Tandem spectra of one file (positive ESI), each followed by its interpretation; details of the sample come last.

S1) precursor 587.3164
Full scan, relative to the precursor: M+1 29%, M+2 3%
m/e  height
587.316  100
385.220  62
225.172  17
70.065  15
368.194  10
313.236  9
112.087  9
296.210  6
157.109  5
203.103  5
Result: By mass alone: 157.109 C6H13N4O+, 112.087 C5H10N3+, 70.065 C4H8N+. Often a marker: 70.065 (proline immonium); isomers are possible. RT = 9.5 min Energy setting: 30.

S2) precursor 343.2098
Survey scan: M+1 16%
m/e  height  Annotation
343.210  100  precursor
70.065  26  C4H8N+
187.108  25  C8H15N2O3+
112.087  14  C5H10N3+
157.109  13  C6H13N4O+
254.162  13  C11H20N5O2+
326.183  12  C14H24N5O4+
325.199  7  C14H25N6O3+
284.161  7  C13H22N3O4+
272.173  5  C11H22N5O3+
Result: Tentatively Arg-Pro-Ala, CC(NC(=O)C1CCCN1C(=O)C(N)CCCN=C(N)N)C(=O)O or a related isomer (C14H26N6O4, [M+H]+). RT = 9.6 min Energy setting: 30.
Candidates for C14H26N6O4 [M+H]+, with the chance of each: 35% Arg-Pro-Ala, CC(NC(=O)C1CCCN1C(=O)C(N)CCCN=C(N)N)C(=O)O | 65% none of these

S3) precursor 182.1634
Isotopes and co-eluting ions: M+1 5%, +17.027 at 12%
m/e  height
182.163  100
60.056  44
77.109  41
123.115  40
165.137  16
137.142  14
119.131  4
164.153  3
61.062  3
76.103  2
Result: Neutral losses: NH3 to 165.137, CH3NO to 137.142. RT = 9.6 min Energy setting: 30.

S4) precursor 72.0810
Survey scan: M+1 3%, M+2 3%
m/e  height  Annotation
72.081  100  precursor
55.055  7  C4H7+
57.058  2
Result: Ion formula C4H10N+; adduct and structure open. May be an in-source fragment. RT = 9.6 min Energy setting: 30.

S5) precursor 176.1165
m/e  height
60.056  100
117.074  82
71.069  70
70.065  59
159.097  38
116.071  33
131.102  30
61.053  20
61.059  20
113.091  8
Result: By mass alone: 116.071 C5H10NO2+, 70.065 C4H8N+. Often a marker: 70.065 (proline immonium); isomers are possible. The spectrum may be mixed. RT = 9.6 min Energy setting: 30.

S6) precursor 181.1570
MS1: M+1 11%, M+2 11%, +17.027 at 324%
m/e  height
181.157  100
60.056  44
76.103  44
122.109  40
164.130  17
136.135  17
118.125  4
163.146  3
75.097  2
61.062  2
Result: Neutral losses: NH3 to 164.130, CH3NO to 136.135. RT = 9.6 min Energy setting: 30.

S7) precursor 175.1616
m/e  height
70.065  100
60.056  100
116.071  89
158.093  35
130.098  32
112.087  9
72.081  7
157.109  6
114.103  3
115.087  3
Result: Unassigned. The spectrum may be mixed. RT = 9.6 min Energy setting: 30.

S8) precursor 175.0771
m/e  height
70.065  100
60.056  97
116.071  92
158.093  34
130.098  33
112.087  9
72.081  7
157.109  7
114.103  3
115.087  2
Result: By mass alone: 130.098 C5H12N3O+, 112.087 C5H10N3+. The spectrum may be mixed. RT = 9.6 min Energy setting: 30.

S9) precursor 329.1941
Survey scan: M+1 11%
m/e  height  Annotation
329.194  100  precursor
175.119  33  C6H15N4O2+
70.065  19  C4H8N+
127.087  15  C6H11N2O+
312.168  8  C13H22N5O4+
155.082  7  C7H11N2O2+
158.093  6  C6H12N3O2+
215.115  5  C8H15N4O3+
114.103  5  C5H12N3+
116.071  5  C5H10NO2+
Result: [M+H]+ of C13H24N6O4; probably H-Gly-Pro-Arg-OH, NCC(=O)N1CCCC1C(=O)NC(CCCN=C(N)N)C(=O)O or a near isomer. Likely class: Polypeptides. RT = 9.6 min Energy setting: 30.
Candidates for C13H24N6O4 [M+H]+, with the chance of each: 74% H-Gly-Pro-Arg-OH, NCC(=O)N1CCCC1C(=O)NC(CCCN=C(N)N)C(=O)O | 26% none of these

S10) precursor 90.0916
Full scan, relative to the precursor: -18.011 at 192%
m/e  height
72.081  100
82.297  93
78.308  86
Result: Ion formula C4H12NO+; adduct and structure open. This scan alone may not settle the call. RT = 9.6 min Energy setting: 30.

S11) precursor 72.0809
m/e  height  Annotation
72.081  100  precursor
55.055  8  C4H7+
57.058  3
Result: Ion formula C4H10N+; adduct and structure open. May be an in-source fragment. RT = 9.6 min Energy setting: 30.

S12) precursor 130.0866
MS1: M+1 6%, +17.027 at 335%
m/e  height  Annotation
84.081  100  C5H10N+
130.087  35  precursor
Result: Likely formula C6H11NO2 ([M+H]+, ion C6H12NO2+). Likely class: Carboxylic acids and derivatives. RT = 9.6 min Energy setting: 30.
Candidates for C6H11NO2 [M+H]+, with the chance of each: 10% cycloleucine, NC1(C(=O)O)CCCC1 | 90% none of these

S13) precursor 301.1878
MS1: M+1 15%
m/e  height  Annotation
301.188  100  precursor
127.087  57  C6H11N2O+
70.065  30  C4H8N+
155.082  30  C7H11N2O2+
84.081  14  C5H10N+
244.166  13  C11H22N3O3+
147.113  13  C6H15N2O2+
129.103  9  C6H13N2O+
130.087  9  C6H12NO2+
226.156  4  C11H20N3O2+
Result: Tentatively glycylprolyllysine, NCCCCC(NC(=O)C1CCCN1C(=O)CN)C(=O)O or a related isomer (C13H24N4O4, [M+H]+). Likely class: Polypeptides. RT = 9.7 min Energy setting: 30.
Candidates for C13H24N4O4 [M+H]+, with the chance of each: 54% glycylprolyllysine, NCCCCC(NC(=O)C1CCCN1C(=O)CN)C(=O)O | 46% none of these

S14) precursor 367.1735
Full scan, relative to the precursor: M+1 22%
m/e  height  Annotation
252.110  100  C10H14N5O3+
235.083  72  C10H11N4O3+
367.173  42  precursor
110.072  29  C5H8N3+
350.147  15  C15H20N5O5+
224.115  15  C9H14N5O2+
207.088  11  C9H11N4O2+
179.093  7  C8H11N4O+
217.073  7  C10H9N4O2+
166.061  6  C7H8N3O2+
Result: [M+H]+ of C15H22N6O5; probably NC(=O)CC(N)C(=O)NC(Cc1cnc[nH]1)C(=O)N1CCCC1C(=O)O or a near isomer. Likely class: Carboxylic acids and derivatives. RT = 9.7 min Energy setting: 30.
Candidates for C15H22N6O5 [M+H]+, with the chance of each: 76% NC(=O)CC(N)C(=O)NC(Cc1cnc[nH]1)C(=O)N1CCCC1C(=O)O | 24% none of these

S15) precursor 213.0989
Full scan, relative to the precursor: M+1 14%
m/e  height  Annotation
110.072  100  C5H8N3+
213.099  27  precursor
195.088  7  C8H11N4O2+
138.067  5  C6H8N3O+
Result: Tentatively Histidylglycine, NC(Cc1c[nH]cn1)C(=O)NCC(=O)O or a related isomer (C8H12N4O3, [M+H]+). Likely class: Carboxylic acids and derivatives. RT = 9.7 min Energy setting: 30.
Candidates for C8H12N4O3 [M+H]+, with the chance of each: 68% Histidylglycine, NC(Cc1c[nH]cn1)C(=O)NCC(=O)O | 32% none of these

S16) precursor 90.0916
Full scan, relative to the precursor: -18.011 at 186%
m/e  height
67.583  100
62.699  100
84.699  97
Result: Ion formula C4H12NO+; adduct and structure open. This scan alone may not settle the call. RT = 9.7 min Energy setting: 30.

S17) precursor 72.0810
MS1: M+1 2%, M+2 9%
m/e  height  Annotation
72.081  100  precursor
72.078  36
55.055  11  C4H7+
57.058  3
Result: Ion formula C4H10N+; adduct and structure open. May be an in-source fragment. RT = 9.7 min Energy setting: 30.

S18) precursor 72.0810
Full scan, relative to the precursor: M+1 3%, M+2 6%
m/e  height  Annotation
72.081  100  precursor
55.055  9  C4H7+
57.058  2
Result: Ion formula C4H10N+; adduct and structure open. May be an in-source fragment. RT = 9.8 min Energy setting: 30.

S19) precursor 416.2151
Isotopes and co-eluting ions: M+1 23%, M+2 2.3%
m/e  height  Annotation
416.215  100  precursor
70.065  36  C4H8N+
213.124  29  C10H17N2O3+
398.205  24  C17H28N5O6+
116.071  15  C5H10NO2+
204.099  12  C7H14N3O4+
256.130  11  C11H18N3O4+
319.162  9  C12H23N4O6+
399.190  4
195.113  4  C10H15N2O2+
Result: Likely formula C17H29N5O7 ([M+H]+, ion C17H30N5O7+). Likely class: Carboxylic acids and derivatives. RT = 9.8 min Energy setting: 30.

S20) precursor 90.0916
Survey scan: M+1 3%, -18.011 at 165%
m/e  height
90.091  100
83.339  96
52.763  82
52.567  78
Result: Ion formula C4H12NO+; adduct and structure open. This scan alone may not settle the call. Some main peaks are unassigned, so the spectrum may be mixed. RT = 9.8 min Energy setting: 30.

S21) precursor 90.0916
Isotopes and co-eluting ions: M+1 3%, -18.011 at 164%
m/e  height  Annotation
72.081  100  C4H10N+
74.350  73
68.301  71
55.054  68  C4H7+
Result: Likely formula C4H11NO ([M+H]+, ion C4H12NO+). This scan alone may not settle the call. RT = 9.9 min Energy setting: 30.
Candidates for C4H11NO [M+H]+, with the chance of each: 31% Dimethylethanolamine, CN(C)CCO | 9% 2-aminobutan-1-ol, CCC(N)CO | 4% 3-aminobutan-1-ol, CC(N)CCO | 56% none of these

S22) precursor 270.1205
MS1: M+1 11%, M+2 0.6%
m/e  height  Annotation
110.072  100  C5H8N3+
270.121  34  precursor
156.077  33  C6H10N3O2+
253.094  19  C10H13N4O4+
252.110  15  C10H14N5O3+
235.083  13  C10H11N4O3+
138.067  6  C6H8N3O+
236.067  4
207.088  4
225.099  4
Result: Tentatively Histidinyl-Asparagine, NC(=O)CC(NC(=O)C(N)Cc1cnc[nH]1)C(=O)O or a related isomer (C10H15N5O4, [M+H]+). Likely class: Carboxylic acids and derivatives. RT = 9.9 min Energy setting: 30.
Candidates for C10H15N5O4 [M+H]+, with the chance of each: 7% Histidinyl-Asparagine, NC(=O)CC(NC(=O)C(N)Cc1cnc[nH]1)C(=O)O | 6% Asparaginyl-Histidine, NC(=O)CC(N)C(=O)NC(Cc1c[nH]cn1)C(=O)O | 87% none of these

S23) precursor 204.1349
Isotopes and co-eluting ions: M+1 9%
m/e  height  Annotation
84.081  100  C5H10N+
129.103  40  C6H13N2O+
204.135  35  precursor
187.108  25  C8H15N2O3+
130.087  13  C6H12NO2+
147.113  11  C6H15N2O2+
186.124  5  C8H16N3O2+
101.108  4  C5H13N2+
141.103  3
169.098  3
Result: Tentatively GK dipeptide, NCCCCC(NC(=O)CN)C(=O)O or a related isomer (C8H17N3O3, [M+H]+). Likely class: Carboxylic acids and derivatives. RT = 9.9 min Energy setting: 30.
Candidates for C8H17N3O3 [M+H]+, with the chance of each: 52% GK dipeptide, NCCCCC(NC(=O)CN)C(=O)O | 10% lysylglycine, NCCCCC(N)C(=O)NCC(=O)O | 38% none of these

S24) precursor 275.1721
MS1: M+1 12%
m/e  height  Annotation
84.081  100  C5H10N+
275.172  51  precursor
129.103  44  C6H13N2O+
258.146  23  C11H20N3O4+
147.077  18  C5H11N2O3+
101.108  11  C5H13N2+
257.161  11  C11H21N4O3+
147.113  6  C6H15N2O2+
130.050  6  C5H8NO3+
84.045  5  C4H6NO+
Result: Tentatively Lys-Gln, NCCCCC(N)C(=O)NC(CCC(N)=O)C(=O)O or a related isomer (C11H22N4O4, [M+H]+). Likely class: Carboxylic acids and derivatives. RT = 9.9 min Energy setting: 30.
Candidates for C11H22N4O4 [M+H]+, with the chance of each: 58% Lys-Gln, NCCCCC(N)C(=O)NC(CCC(N)=O)C(=O)O | 42% none of these

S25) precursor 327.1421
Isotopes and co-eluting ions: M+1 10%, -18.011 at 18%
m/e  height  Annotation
110.072  100  C5H8N3+
235.083  94  C10H11N4O3+
252.110  92  C10H14N5O3+
327.142  89  precursor
213.099  60  C8H13N4O3+
310.115  54  C12H16N5O5+
293.089  32
207.088  27  C9H11N4O2+
292.105  25  C12H14N5O4+
223.083  24  C9H11N4O3+
Result: [M+H]+ of C12H18N6O5; probably NC(=O)CC(N)C(=O)NC(Cc1cnc[nH]1)C(=O)NCC(=O)O or a near isomer. Likely class: Polypeptides. RT = 9.9 min Energy setting: 30.
Candidates for C12H18N6O5 [M+H]+, with the chance of each: 75% NC(=O)CC(N)C(=O)NC(Cc1cnc[nH]1)C(=O)NCC(=O)O | 25% none of these

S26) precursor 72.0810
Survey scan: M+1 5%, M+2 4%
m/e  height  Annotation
72.081  100  precursor
55.055  6  C4H7+
57.058  2
Result: Ion formula C4H10N+; adduct and structure open. May be an in-source fragment. RT = 9.9 min Energy setting: 30.

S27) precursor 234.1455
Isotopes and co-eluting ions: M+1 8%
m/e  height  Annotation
84.081  100  C5H10N+
234.146  51  precursor
129.103  43  C6H13N2O+
147.113  17  C6H15N2O2+
217.119  13  C9H17N2O4+
130.087  12  C6H12NO2+
101.108  10  C5H13N2+
216.136  7
60.045  5  C2H6NO+
199.108  3
Result: [M+H]+ of C9H19N3O4; probably Seryl-lysine, NCCCCC(NC(=O)C(N)CO)C(=O)O or a near isomer. Likely class: Carboxylic acids and derivatives. RT = 10.0 min Energy setting: 30.
Candidates for C9H19N3O4 [M+H]+, with the chance of each: 78% Seryl-lysine, NCCCCC(NC(=O)C(N)CO)C(=O)O | 22% none of these

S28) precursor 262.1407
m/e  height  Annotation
70.065  100  C4H8N+
175.119  53
245.126  43
84.081  40  C5H10N+
60.056  36
112.087  25  C5H10N3+
158.093  22  C6H12N3O2+
203.103  19  C8H15N2O4+
147.113  19  C6H15N2O2+
115.087  18  C5H11N2O+
Result: Likely formula C10H19N3O5 ([M+H]+, ion C10H20N3O5+). Likely class: Carboxylic acids and derivatives. The spectrum may be mixed. RT = 10.0 min Energy setting: 30.

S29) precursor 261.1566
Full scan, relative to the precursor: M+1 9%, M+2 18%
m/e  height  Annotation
261.157  100  precursor
129.103  96  C6H13N2O+
84.081  44  C5H10N+
209.093  34
244.130  25  C10H18N3O4+
147.113  25  C6H15N2O2+
226.119  24  C10H16N3O3+
130.087  19  C6H12NO2+
157.098  13  C7H13N2O2+
184.108  11  C8H14N3O2+
Result: Tentatively Asparaginyl-Lysine, NCCCCC(NC(=O)C(N)CC(N)=O)C(=O)O or a related isomer (C10H20N4O4, [M+H]+). Likely class: Carboxylic acids and derivatives. RT = 10.0 min Energy setting: 30.
Candidates for C10H20N4O4 [M+H]+, with the chance of each: 63% Asparaginyl-Lysine, NCCCCC(NC(=O)C(N)CC(N)=O)C(=O)O | 37% none of these

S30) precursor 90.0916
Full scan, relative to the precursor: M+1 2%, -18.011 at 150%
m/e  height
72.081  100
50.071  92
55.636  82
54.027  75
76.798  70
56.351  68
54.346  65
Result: Likely formula C4H11NO ([M+H]+, ion C4H12NO+). Some main peaks are unassigned, so the spectrum may be mixed. RT = 10.0 min Energy setting: 30.

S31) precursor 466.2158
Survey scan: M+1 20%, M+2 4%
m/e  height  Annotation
466.215  100  precursor
70.065  15  C4H8N+
243.098  13  C10H15N2O5+
304.163  12  C11H22N5O5+
371.146  11  C16H23N2O8+
346.173  7  C13H24N5O6+
430.195  7  C17H28N5O8+
112.087  6  C5H10N3+
448.205  5  C17H30N5O9+
353.146  4
Result: Likely formula C17H31N5O10 ([M+H]+, ion C17H32N5O10+). Likely class: Carboxylic acids and derivatives. RT = 10.0 min Energy setting: 30.
Candidates for C17H31N5O10 [M+H]+, with the chance of each: 10% N=C(N)NCCCC(NCC(=O)C(O)C(O)C(O)CO)C(=O)NC(CCC(=O)O)C(=O)O (in silico) | 7% NC(N)=NCCCC(NCC1(O)OCC(O)C(O)C1O)C(=O)NC(CCC(=O)O)C(=O)O (in silico) | 83% none of these

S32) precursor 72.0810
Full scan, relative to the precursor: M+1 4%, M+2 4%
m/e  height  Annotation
72.081  100  precursor
55.055  6  C4H7+
57.058  2
Result: Ion formula C4H10N+; adduct and structure open. May be an in-source fragment. RT = 10.0 min Energy setting: 30.

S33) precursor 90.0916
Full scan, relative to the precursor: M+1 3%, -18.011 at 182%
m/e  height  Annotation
72.081  100  C4H10N+
63.172  44
55.643  40
Result: Likely formula C4H11NO ([M+H]+, ion C4H12NO+). This scan alone may not settle the call. RT = 10.0 min Energy setting: 30.
Candidates for C4H11NO [M+H]+, with the chance of each: 19% Dimethylethanolamine, CN(C)CCO | 3% propan-2-yloxymethanamine, CC(C)OCN | 3% 2-(ethylamino)ethanol, CCNCCO | 75% none of these

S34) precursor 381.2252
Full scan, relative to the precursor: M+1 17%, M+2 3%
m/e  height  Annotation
235.120  100  C11H15N4O2+
381.227  91  precursor
110.072  89  C5H8N3+
244.166  79  C11H22N3O3+
70.065  39  C4H8N+
363.218  37
345.206  36
147.113  25  C6H15N2O2+
84.081  24  C5H10N+
129.102  21  C6H13N2O+
Result: Tentatively histidylprolyllysine, NCCCCC(NC(=O)C1CCCN1C(=O)C(N)Cc1cnc[nH]1)C(=O)O or a related isomer (C17H28N6O4, [M+H]+). Likely class: Polypeptides. RT = 10.0 min Energy setting: 30.
Candidates for C17H28N6O4 [M+H]+, with the chance of each: 64% histidylprolyllysine, NCCCCC(NC(=O)C1CCCN1C(=O)C(N)Cc1cnc[nH]1)C(=O)O | 4% NCCCCC(NC(=O)C(Cc1cnc[nH]1)NC(=O)C1CCCN1)C(=O)O | 32% none of these

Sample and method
Organism: Homo sapiens
Acquired on: Thermo Q Exactive Plus Orbitrap
This injection: material: jejunum lumen supernatant; time: time point 13; method: HILIC, positive mode; factor: Time point 13
Title: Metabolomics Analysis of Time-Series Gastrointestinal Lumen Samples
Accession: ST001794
